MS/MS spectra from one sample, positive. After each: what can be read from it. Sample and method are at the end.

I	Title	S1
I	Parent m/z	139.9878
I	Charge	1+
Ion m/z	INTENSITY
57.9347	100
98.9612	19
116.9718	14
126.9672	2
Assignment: Likely inorganic or metal-containing ion. Confidence 0.80. It comes off at 17.8 min.

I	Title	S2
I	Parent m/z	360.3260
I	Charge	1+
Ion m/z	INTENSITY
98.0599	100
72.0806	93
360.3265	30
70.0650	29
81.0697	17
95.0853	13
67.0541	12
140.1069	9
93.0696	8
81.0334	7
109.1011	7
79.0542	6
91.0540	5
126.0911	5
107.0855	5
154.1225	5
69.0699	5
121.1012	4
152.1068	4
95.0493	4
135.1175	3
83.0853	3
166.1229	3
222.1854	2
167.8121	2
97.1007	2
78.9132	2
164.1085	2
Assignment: Fragments: 98.0599 C5H8NO+, 81.0697 C6H9+, 72.0806 C4H10N+, 70.0650 C4H8N+. Tentatively the lipid FA 20:3 amide of pyrrolidine (C24H41NO, [M+H]+). Confidence 0.73. It comes off at 17.8 min.

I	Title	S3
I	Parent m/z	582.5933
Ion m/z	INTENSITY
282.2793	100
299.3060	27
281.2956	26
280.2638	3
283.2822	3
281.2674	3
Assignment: Main product ions: 299.3060 C18H39N2O+, 282.2793 C18H36NO+, 281.2956 C18H37N2+. Tentative composition C36H76N3O2+. Confidence 0.51. It comes off at 17.7 min.
Ranked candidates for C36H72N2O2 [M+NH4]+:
- N-[2-(hexadecanoylamino)ethyl]octadecanamide, CCCCCCCCCCCCCCCCCC(=O)NCCNC(=O)CCCCCCCCCCCCCCC (43%)
- not listed (57%)

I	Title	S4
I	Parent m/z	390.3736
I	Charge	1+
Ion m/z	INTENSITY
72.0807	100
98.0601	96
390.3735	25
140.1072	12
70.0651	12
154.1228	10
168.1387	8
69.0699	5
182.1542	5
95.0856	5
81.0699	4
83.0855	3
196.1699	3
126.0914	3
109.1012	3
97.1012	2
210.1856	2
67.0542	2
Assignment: Fragment formulas: 140.1072 C8H14NO+, 98.0601 C5H8NO+, 72.0807 C4H10N+, 70.0651 C4H8N+. Ion C26H48NO+, likely [M+H]+ of C26H47NO; structure open. Likely class: Pyrrolidines. Confidence 0.96. It comes off at 17.7 min.

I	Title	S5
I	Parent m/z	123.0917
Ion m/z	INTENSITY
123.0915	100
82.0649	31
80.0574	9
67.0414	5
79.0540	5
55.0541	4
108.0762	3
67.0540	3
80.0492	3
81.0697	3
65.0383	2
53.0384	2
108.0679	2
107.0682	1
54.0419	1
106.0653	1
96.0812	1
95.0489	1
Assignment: Formula candidates: C7H11N2+ (score 0.76, explains 74%). If right, neutral C7H10N2, [M+H]+. Under C7H11N2+: fragments: 82.0649 C5H8N+, 79.0540 C6H7+, 55.0541 C4H7+. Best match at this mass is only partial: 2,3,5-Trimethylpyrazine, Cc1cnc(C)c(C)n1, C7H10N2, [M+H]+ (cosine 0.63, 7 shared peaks). It comes off at 17.7 min.

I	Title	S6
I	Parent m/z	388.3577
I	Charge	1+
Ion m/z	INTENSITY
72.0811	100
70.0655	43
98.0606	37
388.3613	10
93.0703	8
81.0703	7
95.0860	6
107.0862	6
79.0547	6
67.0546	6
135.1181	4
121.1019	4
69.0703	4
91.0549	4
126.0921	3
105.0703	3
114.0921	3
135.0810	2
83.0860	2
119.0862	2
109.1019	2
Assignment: Fragments: 98.0606 C5H8NO+, 72.0811 C4H10N+, 70.0655 C4H8N+. Tentatively the lipid FA 22:3 amide of pyrrolidine (C26H45NO, [M+H]+). Confidence 0.61. It comes off at 17.7 min.

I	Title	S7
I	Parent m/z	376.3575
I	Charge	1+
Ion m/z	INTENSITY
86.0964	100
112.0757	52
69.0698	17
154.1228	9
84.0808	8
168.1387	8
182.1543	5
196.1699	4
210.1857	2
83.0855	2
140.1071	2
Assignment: Fragment formulas: 112.0757 C6H10NO+, 86.0964 C5H12N+. Tentatively the lipid FA 20:2 amide of piperidine (C25H45NO, [M+H]+). Confidence 0.62. It comes off at 17.8 min.

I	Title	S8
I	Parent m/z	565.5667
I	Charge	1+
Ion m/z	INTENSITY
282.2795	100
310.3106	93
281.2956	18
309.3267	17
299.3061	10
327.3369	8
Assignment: Fragments: 327.3369 C20H43N2O+, 310.3106 C20H40NO+, 309.3267 C20H41N2+, 299.3061 C18H39N2O+, 282.2795 C18H36NO+, 281.2956 C18H37N2+. [M+H]+ of C36H72N2O2; probably N-[2-(hexadecanoylamino)ethyl]octadecanamide, CCCCCCCCCCCCCCCCCC(=O)NCCNC(=O)CCCCCCCCCCCCCCC or a near isomer. Confidence 0.73. It comes off at 17.7 min.
Ranked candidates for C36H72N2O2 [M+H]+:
- N-[2-(hexadecanoylamino)ethyl]octadecanamide, CCCCCCCCCCCCCCCCCC(=O)NCCNC(=O)CCCCCCCCCCCCCCC (73%)
- not listed (27%)

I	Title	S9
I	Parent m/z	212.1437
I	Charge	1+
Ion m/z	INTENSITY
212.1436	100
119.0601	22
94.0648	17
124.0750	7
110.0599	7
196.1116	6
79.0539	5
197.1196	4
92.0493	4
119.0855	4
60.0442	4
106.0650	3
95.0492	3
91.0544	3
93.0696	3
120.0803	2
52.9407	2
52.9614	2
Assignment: Fragments: 196.1116 C14H14N+, 94.0648 C6H8N+, 79.0539 C6H7+. Tentative composition C15H18N+. Confidence 0.70. It comes off at 17.8 min.

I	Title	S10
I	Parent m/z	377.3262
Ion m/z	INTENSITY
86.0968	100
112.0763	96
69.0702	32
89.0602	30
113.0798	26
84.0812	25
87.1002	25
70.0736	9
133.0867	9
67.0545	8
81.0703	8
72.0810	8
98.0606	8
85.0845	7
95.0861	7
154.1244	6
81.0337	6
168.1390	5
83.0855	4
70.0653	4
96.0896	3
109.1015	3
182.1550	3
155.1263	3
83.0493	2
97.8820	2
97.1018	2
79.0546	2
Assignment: Small ions: 89.0602 C4H9O2+, 86.0968 C5H12N+, 84.0812 C5H10N+, 69.0702 C5H9+, 67.0545 C5H7+. Formula: undetermined. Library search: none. It comes off at 17.9 min.

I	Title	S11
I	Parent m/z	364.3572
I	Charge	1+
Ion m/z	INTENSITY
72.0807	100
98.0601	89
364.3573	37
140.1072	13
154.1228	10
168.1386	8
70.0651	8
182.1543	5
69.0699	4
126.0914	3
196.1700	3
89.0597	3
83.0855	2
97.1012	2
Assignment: Fragments: 168.1386 C10H18NO+, 154.1228 C9H16NO+, 140.1072 C8H14NO+, 98.0601 C5H8NO+, 72.0807 C4H10N+, 70.0651 C4H8N+. Tentatively the lipid FA 20:1 amide of pyrrolidine (C24H45NO, [M+H]+). Confidence 0.56. It comes off at 17.7 min.

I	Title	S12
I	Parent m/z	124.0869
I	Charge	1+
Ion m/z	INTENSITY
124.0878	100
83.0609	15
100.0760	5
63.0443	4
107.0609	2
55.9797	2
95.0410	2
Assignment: Losses from the precursor: NH3 to 107.0609. Formula candidates: C6H10N3+ (score 0.74, explains 44%). Under C6H10N3+: fragment formulas: 107.0609 C6H7N2+, 83.0609 C4H7N2+. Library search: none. It comes off at 17.8 min.

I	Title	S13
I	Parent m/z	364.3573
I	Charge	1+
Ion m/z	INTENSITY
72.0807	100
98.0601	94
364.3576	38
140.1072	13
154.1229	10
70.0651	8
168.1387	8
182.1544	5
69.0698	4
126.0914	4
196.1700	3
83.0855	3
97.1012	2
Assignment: Fragments: 154.1229 C9H16NO+, 140.1072 C8H14NO+, 98.0601 C5H8NO+, 72.0807 C4H10N+. Tentatively the lipid FA 20:1 amide of pyrrolidine (C24H45NO, [M+H]+). Confidence 0.56. It comes off at 17.9 min.

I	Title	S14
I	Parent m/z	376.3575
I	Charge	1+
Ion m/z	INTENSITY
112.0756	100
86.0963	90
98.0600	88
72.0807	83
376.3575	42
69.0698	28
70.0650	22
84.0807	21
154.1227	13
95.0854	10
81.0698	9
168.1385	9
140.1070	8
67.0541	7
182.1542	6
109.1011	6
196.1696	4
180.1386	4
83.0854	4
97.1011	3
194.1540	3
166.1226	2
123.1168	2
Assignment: Assigned ions: 112.0756 C6H10NO+, 98.0600 C5H8NO+, 86.0963 C5H12N+. Ion C25H46NO+, likely [M+H]+ of C25H45NO; structure open. Confidence 0.71. It comes off at 17.7 min.

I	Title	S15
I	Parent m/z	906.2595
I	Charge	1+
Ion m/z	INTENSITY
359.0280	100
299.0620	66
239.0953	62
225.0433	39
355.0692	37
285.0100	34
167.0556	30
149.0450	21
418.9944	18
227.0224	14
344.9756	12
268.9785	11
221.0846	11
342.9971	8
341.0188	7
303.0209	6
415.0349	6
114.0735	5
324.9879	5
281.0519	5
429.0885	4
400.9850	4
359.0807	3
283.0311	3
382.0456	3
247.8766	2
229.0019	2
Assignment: Likely siloxane background ion. Confidence 0.95. It comes off at 17.7 min.

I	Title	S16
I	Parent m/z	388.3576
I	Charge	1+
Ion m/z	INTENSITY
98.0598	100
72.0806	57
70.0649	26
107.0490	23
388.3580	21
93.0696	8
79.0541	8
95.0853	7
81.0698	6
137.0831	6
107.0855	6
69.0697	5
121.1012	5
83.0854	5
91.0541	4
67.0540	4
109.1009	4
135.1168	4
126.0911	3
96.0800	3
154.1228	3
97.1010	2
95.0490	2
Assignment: Assigned ions: 98.0598 C5H8NO+, 72.0806 C4H10N+. Tentatively the lipid FA 22:3 amide of pyrrolidine (C26H45NO, [M+H]+). Confidence 0.61. It comes off at 17.8 min.

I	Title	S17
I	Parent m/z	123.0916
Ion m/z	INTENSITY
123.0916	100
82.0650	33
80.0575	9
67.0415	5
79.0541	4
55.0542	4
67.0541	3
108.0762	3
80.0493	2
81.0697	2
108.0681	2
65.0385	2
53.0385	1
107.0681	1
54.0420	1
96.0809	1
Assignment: Formula candidates: C7H11N2+ (score 0.78, explains 73%). If right, neutral C7H10N2, [M+H]+. Under C7H11N2+: peaks explained: 82.0650 C5H8N+, 79.0541 C6H7+, 67.0541 C5H7+, 55.0542 C4H7+. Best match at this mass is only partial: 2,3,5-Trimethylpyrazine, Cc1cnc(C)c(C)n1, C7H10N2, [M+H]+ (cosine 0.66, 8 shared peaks). It comes off at 17.8 min.

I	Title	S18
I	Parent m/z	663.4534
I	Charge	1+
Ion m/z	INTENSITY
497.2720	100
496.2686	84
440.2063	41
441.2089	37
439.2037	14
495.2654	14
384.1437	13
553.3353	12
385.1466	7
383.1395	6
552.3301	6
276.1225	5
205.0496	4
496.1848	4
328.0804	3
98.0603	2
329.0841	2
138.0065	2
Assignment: Main product ions: 495.2654 C30H40O4P+, 439.2037 C26H32O4P+, 383.1395 C22H24O4P+. Tentative composition C42H64O4P+. Much of the strong signal is not assigned to this ion. It comes off at 17.9 min.

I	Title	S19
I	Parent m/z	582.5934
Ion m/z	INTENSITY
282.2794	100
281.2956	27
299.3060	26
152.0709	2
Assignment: Main product ions: 299.3060 C18H39N2O+, 282.2794 C18H36NO+, 281.2956 C18H37N2+. Tentative composition C36H76N3O2+. Confidence 0.51. It comes off at 17.8 min.
Ranked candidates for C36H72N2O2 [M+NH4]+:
- N-[2-(hexadecanoylamino)ethyl]octadecanamide, CCCCCCCCCCCCCCCCCC(=O)NCCNC(=O)CCCCCCCCCCCCCCC (43%)
- not listed (57%)

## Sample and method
Sample origin: Piper
Mass spectrometer: Orbitrap ID-X
Preparation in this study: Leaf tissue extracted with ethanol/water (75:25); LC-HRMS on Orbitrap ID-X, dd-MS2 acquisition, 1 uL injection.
Material: leaf
Extract: ethanol/water 75:25
Method: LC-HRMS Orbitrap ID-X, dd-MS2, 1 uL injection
Study: Piper Plants LC-HRMS Screening
